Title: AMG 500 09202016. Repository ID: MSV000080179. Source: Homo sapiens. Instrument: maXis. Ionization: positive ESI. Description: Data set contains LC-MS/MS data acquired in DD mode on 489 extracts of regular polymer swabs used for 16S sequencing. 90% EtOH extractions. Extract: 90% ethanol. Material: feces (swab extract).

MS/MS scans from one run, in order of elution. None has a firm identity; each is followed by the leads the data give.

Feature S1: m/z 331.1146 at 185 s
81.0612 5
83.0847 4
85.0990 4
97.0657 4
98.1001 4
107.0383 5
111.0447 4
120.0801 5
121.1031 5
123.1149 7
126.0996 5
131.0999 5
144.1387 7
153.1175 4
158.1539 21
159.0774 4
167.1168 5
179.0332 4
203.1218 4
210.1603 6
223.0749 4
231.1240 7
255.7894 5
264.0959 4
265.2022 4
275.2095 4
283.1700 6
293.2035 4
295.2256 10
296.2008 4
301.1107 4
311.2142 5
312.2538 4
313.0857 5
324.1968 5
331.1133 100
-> By mass alone: 120.0801 C8H10N+, 83.0847 C6H11+. Often a marker: 120.0801 (phenylalanine immonium); isomers are possible. No formula scored well. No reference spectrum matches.

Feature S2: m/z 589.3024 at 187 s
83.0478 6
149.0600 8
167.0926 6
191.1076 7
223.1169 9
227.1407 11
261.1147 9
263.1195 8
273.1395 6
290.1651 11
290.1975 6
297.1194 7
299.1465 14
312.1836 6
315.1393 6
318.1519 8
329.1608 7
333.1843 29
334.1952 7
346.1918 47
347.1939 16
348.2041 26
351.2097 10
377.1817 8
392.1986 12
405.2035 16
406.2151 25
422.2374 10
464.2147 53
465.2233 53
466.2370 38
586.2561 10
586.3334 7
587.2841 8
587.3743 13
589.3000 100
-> C33H41N4O6+; most likely C33H40N4O6 as [M+H]+. No structure assigned. Likely class: Tetrapyrroles and derivatives. This scan alone may not settle the call. Estimated probability 0.74.
Fragment ions: 83.0478: C5H7O+; 167.0926: C9H13NO2+•; 227.1407: C16H19O+; 290.1651: C21H22O+•; 290.1975: C17H26N2O2+•; 297.1194: C17H17N2O3+; 312.1836: C24H24+•; 315.1393: C13H21N3O6+•; 318.1519: C12H22N4O6+•; 329.1608: C22H21N2O+; 333.1843: C23H25O2+; 334.1952: C14H28N3O6+; 346.1918: C24H26O2+•; 348.2041: C22H26N3O+; 351.2097: C27H27+; 377.1817: C23H25N2O3+; 392.1986: C28H26NO+ (loss of C5H15N3O5); 405.2035: C26H29O4+ (loss of C7H12N4O2); 406.2151: C29H28NO+ (loss of C4H13N3O5); 422.2374: C22H34N2O6+•; 464.2147: C26H30N3O5+ (loss of C7H11NO); 465.2233: C28H33O6+ (loss of C5H8N4); 589.3000: precursor

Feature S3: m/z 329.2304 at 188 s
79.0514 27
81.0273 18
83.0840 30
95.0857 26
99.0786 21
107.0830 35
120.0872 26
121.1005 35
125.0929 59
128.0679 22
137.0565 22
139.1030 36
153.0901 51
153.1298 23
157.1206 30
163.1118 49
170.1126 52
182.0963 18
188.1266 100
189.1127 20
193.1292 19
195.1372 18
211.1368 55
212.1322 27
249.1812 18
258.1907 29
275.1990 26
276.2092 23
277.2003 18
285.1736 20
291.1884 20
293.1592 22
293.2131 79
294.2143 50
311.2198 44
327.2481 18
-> Best ion formula, uncertain: C18H33O5+. This scan alone may not settle the call. Some main peaks are unassigned, so the spectrum may be mixed.

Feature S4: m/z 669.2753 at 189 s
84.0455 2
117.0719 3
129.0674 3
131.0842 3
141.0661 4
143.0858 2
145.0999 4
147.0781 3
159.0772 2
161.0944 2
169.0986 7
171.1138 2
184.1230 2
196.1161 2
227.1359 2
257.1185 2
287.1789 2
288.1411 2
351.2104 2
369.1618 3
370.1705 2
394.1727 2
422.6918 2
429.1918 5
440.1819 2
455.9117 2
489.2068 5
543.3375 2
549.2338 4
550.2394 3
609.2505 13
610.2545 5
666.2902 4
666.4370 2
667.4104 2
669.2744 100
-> Precursor loses C2H4O2 to 609.2505, C6H12O6 to 489.2068. By mass alone: 145.0999 C11H13+, 131.0842 C10H11+. No formula scored well. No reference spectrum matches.

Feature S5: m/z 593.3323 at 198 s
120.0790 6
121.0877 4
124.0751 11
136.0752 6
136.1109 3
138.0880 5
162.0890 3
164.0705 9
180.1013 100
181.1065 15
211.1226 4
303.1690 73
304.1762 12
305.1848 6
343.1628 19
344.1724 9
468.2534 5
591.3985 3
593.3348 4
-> Tentatively Urobilinogen, CCC1=C(C)C(Cc2[nH]c(Cc3[nH]c(CC4NC(=O)C(C)=C4CC)c(C)c3CCC(=O)O)c(CCC(=O)O)c2C)NC1=O (C33H44N4O6, [M+H]+). Likely class: Tetrapyrroles and derivatives. Estimated probability 0.69.
Fragment ions: 120.0790: C8H10N+; 124.0751: C7H10NO+; 136.0752: C8H10NO+; 180.1013: C10H14NO2+; 211.1226: C14H15N2+; 303.1690: C17H23N2O3+; 304.1762: C17H24N2O3+•; 305.1848: C17H25N2O3+; 343.1628: C19H23N2O4+; 344.1724: C22H22N3O+; 593.3348: precursor
Structure candidates for C33H44N4O6 [M+H]+, most likely first: Urobilinogen, CCC1=C(C)C(Cc2[nH]c(Cc3[nH]c(CC4NC(=O)C(C)=C4CC)c(C)c3CCC(=O)O)c(CCC(=O)O)c2C)NC1=O: 69%; CCC1=C(C)C(Cc2[nH]c(Cc3[nH]c(CC4NC(=O)C(CC)=C4C)c(C)c3CCC(=O)O)c(CCC(=O)O)c2C)NC1=O: 6%; other: 25%

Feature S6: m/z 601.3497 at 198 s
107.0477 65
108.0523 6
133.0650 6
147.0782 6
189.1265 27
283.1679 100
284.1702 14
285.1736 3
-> Best ion formula, uncertain: C38H49O6+. Estimated probability 0.80.
Fragment ions: 107.0477: C7H7O+; 189.1265: C13H17O+; 283.1679: C19H23O2+

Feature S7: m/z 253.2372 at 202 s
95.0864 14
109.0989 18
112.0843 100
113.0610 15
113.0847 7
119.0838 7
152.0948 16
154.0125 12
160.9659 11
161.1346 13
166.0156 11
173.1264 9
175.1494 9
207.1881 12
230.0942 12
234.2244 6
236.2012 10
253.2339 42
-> No formula scored well. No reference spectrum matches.

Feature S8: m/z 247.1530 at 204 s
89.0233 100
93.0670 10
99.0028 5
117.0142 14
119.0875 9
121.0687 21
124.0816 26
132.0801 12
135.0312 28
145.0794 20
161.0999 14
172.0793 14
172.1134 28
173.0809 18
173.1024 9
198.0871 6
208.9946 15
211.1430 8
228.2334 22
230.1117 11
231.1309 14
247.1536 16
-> By mass alone: 132.0801 C9H10N+, 89.0233 C3H5O3+. No formula scored well. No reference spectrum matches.

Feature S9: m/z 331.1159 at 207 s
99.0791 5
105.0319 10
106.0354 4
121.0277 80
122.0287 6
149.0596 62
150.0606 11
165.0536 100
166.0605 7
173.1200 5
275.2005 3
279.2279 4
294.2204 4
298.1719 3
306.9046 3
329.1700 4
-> C18H19O6+; most likely C18H18O6 as [M+H]+. No structure assigned. This scan alone may not settle the call. Estimated probability 0.91.
Fragment ions: 99.0791: C6H11O+; 105.0319: C7H5O+; 121.0277: C7H5O2+; 165.0536: C9H9O3+ (loss of C9H10O3)
Structure candidates for C18H18O6 [M+H]+, most likely first: O=C(OCCOCCOC(=O)c1ccc(O)cc1)c1ccccc1 (in silico): 14%; O=C(OCCOCCOC(=O)c1ccccc1O)c1ccccc1 (in silico): 3%; other: 83%

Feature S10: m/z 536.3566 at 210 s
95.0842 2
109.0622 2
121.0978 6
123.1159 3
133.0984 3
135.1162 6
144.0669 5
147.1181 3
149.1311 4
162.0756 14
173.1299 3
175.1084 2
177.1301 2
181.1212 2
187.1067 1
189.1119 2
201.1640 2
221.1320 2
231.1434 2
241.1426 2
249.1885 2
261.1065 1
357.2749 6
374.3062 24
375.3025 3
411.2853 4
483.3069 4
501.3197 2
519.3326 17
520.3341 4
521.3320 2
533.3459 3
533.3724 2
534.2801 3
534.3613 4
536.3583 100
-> By mass alone: 149.1311 C11H17+, 135.1162 C10H15+, 123.1159 C9H15+, 95.0842 C7H11+. No formula scored well. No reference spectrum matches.

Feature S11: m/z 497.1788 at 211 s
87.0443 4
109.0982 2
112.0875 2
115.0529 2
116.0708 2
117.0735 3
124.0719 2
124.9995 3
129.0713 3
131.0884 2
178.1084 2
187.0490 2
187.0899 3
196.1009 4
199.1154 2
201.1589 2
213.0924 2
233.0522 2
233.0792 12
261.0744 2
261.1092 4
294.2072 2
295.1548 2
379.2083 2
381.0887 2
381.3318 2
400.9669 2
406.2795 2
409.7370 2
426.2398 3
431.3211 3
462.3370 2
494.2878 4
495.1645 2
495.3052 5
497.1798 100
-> By mass alone: 115.0529 C9H7+, 87.0443 C4H7O2+. No formula scored well. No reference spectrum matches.

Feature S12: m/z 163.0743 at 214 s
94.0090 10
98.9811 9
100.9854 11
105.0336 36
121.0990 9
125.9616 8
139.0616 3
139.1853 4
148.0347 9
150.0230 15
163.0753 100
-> Best ion formula, uncertain: C10H11O2+. Possibly formed in the source.

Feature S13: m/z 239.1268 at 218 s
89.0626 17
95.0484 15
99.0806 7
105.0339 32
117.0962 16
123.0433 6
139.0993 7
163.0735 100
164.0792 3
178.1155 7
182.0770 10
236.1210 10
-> C13H19O4+; most likely C13H18O4 as [M+H]+. No structure assigned. Likely class: Benzene and substituted derivatives. This scan alone may not settle the call. Estimated probability 0.84.
Fragment ions: 95.0484: C6H7O+ (loss of C7H12O3); 99.0806: C6H11O+ (loss of C7H8O3); 123.0433: C7H7O2+ (loss of C6H12O2); 163.0735: C10H11O2+ (loss of C3H8O2)
Structure candidates for C13H18O4 [M+H]+, most likely first: 1-(2-hydroxypropoxy)propan-2-yl benzoate, CC(O)COCC(C)OC(=O)c1ccccc1: 29%; 1-(1-hydroxypropan-2-yloxy)propan-2-yl benzoate, CC(CO)OCC(C)OC(=O)c1ccccc1: 6%; other: 65%

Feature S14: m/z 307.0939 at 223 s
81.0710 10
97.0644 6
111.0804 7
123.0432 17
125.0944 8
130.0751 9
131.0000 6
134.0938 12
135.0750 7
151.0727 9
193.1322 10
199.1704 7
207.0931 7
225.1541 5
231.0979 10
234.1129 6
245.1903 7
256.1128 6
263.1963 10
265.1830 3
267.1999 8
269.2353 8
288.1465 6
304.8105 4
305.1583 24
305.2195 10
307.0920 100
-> Best ion formula, uncertain: C17H16NaO4+.

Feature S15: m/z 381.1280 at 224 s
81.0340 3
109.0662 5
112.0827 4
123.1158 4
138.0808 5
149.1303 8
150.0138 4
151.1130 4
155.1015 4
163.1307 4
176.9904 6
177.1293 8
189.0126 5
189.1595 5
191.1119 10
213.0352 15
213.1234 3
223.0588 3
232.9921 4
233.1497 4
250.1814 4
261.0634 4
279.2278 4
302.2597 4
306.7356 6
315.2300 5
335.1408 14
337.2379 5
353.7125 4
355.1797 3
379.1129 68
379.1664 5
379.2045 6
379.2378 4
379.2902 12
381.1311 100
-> By mass alone: 163.1307 C8H19O3+, 123.1158 C9H15+. No formula scored well. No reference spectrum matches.

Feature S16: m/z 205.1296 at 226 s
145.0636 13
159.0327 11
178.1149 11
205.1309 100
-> Best ion formula, uncertain: C10H18N2NaO+. This scan alone may not settle the call.
